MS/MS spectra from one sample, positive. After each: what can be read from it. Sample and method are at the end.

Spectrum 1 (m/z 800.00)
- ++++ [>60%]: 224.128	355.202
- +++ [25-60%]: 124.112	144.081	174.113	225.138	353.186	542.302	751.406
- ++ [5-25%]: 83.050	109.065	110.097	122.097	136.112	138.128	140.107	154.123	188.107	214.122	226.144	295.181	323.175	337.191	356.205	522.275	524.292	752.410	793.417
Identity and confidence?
Low-mass fragments fit 174.113 C8H16NO3+, 154.123 C9H16NO+, 144.081 C10H10N+, 140.107 C8H14NO+, 138.128 C9H16N+, 136.112 C9H14N+, 124.112 C8H14N+, 122.097 C8H12N+, 110.097 C7H12N+, 109.065 C7H9O+, 83.050 C5H7O+. Observed at 5.1 min.

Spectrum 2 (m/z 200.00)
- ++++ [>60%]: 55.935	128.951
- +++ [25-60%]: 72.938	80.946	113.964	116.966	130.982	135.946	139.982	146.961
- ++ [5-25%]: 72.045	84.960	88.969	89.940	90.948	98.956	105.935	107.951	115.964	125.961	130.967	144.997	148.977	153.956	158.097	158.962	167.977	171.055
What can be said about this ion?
Likely inorganic or metal-containing ion. Observed at 5.2 min.

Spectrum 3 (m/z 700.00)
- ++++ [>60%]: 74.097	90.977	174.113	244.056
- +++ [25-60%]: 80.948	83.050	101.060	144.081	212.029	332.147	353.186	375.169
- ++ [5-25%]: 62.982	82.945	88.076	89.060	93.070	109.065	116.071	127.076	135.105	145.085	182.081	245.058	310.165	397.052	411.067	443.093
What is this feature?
Low-mass fragments fit 174.113 C8H16NO3+, 144.081 C10H10N+, 127.076 C7H11O2+, 116.071 C5H10NO2+, 109.065 C7H9O+, 101.060 C5H9O2+, 93.070 C7H9+, 89.060 C4H9O2+, 88.076 C4H10NO+, 83.050 C5H7O+, 74.097 C4H12N+. Observed at 4.8 min.

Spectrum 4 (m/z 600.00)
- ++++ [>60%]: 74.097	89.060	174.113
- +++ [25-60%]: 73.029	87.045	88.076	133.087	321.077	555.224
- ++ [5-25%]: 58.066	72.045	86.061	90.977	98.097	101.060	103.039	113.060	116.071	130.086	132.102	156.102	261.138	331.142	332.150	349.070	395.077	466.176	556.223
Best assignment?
Low-mass fragments fit 174.113 C8H16NO3+, 156.102 C8H14NO2+, 133.087 C6H13O3+, 132.102 C6H14NO2+, 130.086 C6H12NO2+, 116.071 C5H10NO2+, 113.060 C6H9O2+, 103.039 C4H7O3+, 101.060 C5H9O2+, 89.060 C4H9O2+, 88.076 C4H10NO+, 87.045 C4H7O2+, 86.061 C4H8NO+, 74.097 C4H12N+, 72.045 C3H6NO+, 58.066 C3H8N+. Observed at 4.5 min.

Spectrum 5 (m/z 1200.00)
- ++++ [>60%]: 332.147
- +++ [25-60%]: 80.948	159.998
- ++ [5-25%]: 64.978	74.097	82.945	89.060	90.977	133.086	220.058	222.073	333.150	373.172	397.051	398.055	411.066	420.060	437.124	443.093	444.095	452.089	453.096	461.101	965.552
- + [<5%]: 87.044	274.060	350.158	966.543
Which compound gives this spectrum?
Low-mass fragments fit 133.086 C6H13O3+, 89.060 C4H9O2+, 74.097 C4H12N+. Observed at 4.9 min.

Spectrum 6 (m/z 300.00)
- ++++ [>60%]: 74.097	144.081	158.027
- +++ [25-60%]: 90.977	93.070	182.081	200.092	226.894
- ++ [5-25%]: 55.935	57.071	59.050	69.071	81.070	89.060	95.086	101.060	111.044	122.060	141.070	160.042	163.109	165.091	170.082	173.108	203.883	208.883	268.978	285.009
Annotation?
Low-mass fragments fit 95.086 C7H11+, 93.070 C7H9+, 89.060 C4H9O2+, 81.070 C6H9+, 74.097 C4H12N+, 69.071 C5H9+. Observed at 5.1 min.

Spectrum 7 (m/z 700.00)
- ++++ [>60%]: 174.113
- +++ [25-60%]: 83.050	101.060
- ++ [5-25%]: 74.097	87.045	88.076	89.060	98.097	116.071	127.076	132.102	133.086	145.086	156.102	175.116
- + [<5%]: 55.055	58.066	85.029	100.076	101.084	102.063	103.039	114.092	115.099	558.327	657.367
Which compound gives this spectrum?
Low-mass fragments fit 174.113 C8H16NO3+, 156.102 C8H14NO2+, 145.086 C7H13O3+, 133.086 C6H13O3+, 132.102 C6H14NO2+, 127.076 C7H11O2+, 116.071 C5H10NO2+, 101.060 C5H9O2+, 98.097 C6H12N+, 89.060 C4H9O2+, 88.076 C4H10NO+, 87.045 C4H7O2+, 83.050 C5H7O+, 74.097 C4H12N+. Observed at 4.4 min.

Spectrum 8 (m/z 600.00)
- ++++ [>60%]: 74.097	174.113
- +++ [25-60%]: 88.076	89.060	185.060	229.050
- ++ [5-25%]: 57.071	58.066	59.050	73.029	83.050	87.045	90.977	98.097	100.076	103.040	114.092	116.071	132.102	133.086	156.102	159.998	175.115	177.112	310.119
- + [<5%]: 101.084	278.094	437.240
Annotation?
Low-mass fragments fit 174.113 C8H16NO3+, 133.086 C6H13O3+, 132.102 C6H14NO2+, 116.071 C5H10NO2+, 114.092 C6H12NO+, 103.040 C4H7O3+, 100.076 C5H10NO+, 98.097 C6H12N+, 89.060 C4H9O2+, 88.076 C4H10NO+, 87.045 C4H7O2+, 83.050 C5H7O+, 74.097 C4H12N+, 73.029 C3H5O2+, 59.050 C3H7O+. Observed at 5.9 min.

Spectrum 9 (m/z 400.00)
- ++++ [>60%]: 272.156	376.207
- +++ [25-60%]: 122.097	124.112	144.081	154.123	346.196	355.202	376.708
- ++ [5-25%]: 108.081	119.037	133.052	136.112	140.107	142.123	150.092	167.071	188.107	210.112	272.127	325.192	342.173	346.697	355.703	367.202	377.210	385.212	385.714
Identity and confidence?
Low-mass fragments fit 154.123 C9H16NO+, 150.092 C9H12NO+, 144.081 C10H10N+, 142.123 C8H16NO+, 140.107 C8H14NO+, 136.112 C9H14N+, 124.112 C8H14N+, 122.097 C8H12N+, 108.081 C7H10N+. Observed at 5.1 min.

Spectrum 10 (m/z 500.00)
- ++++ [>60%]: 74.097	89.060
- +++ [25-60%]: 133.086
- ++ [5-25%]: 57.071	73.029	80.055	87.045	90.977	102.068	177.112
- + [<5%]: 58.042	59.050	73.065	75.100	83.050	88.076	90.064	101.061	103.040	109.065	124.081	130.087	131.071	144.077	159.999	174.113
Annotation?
Low-mass fragments fit 133.086 C6H13O3+, 89.060 C4H9O2+, 87.045 C4H7O2+, 74.097 C4H12N+, 73.029 C3H5O2+. Observed at 5.4 min.

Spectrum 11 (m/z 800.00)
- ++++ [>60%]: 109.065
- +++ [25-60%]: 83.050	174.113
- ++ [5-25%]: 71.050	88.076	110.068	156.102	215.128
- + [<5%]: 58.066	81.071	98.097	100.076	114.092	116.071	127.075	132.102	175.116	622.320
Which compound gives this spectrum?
Low-mass fragments fit 174.113 C8H16NO3+, 156.102 C8H14NO2+, 109.065 C7H9O+, 88.076 C4H10NO+, 83.050 C5H7O+, 71.050 C4H7O+. Observed at 6.1 min.

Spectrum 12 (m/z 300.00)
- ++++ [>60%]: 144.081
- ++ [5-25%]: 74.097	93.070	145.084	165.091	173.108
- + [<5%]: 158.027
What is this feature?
Low-mass fragments fit 93.070 C7H9+, 74.097 C4H12N+. Observed at 4.7 min.

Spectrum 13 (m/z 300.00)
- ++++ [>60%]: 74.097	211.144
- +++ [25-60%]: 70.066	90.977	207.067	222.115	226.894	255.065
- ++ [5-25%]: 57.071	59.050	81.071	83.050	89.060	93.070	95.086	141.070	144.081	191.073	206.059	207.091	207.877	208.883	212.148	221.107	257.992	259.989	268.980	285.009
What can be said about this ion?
Low-mass fragments fit 95.086 C7H11+, 93.070 C7H9+, 89.060 C4H9O2+, 83.050 C5H7O+, 81.071 C6H9+, 74.097 C4H12N+, 70.066 C4H8N+. Observed at 6.1 min.

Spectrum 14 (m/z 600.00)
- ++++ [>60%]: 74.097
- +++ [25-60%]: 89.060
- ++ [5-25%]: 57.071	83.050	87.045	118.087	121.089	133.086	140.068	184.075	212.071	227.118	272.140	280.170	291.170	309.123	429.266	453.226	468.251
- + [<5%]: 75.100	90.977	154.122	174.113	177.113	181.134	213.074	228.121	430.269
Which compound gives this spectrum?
Low-mass fragments fit 133.086 C6H13O3+, 118.087 C5H12NO2+, 89.060 C4H9O2+, 87.045 C4H7O2+, 74.097 C4H12N+. Observed at 5.3 min.

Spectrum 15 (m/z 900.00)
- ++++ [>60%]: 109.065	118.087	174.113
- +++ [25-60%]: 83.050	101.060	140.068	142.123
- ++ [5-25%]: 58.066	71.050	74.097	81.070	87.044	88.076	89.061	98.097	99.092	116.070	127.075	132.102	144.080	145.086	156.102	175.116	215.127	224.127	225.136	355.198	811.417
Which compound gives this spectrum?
Low-mass fragments fit 174.113 C8H16NO3+, 156.102 C8H14NO2+, 142.123 C8H16NO+, 127.075 C7H11O2+, 118.087 C5H12NO2+, 116.070 C5H10NO2+, 109.065 C7H9O+, 101.060 C5H9O2+, 99.092 C5H11N2+, 98.097 C6H12N+, 87.044 C4H7O2+, 83.050 C5H7O+, 81.070 C6H9+, 71.050 C4H7O+, 58.066 C3H8N+. Observed at 5.0 min.

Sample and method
Acquired on: Q Exactive HF
Preparation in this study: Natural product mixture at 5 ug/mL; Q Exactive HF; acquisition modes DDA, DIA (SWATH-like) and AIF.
Material: mixture of natural product standards
Dose: 5 ug/mL
Run type: standard
Method: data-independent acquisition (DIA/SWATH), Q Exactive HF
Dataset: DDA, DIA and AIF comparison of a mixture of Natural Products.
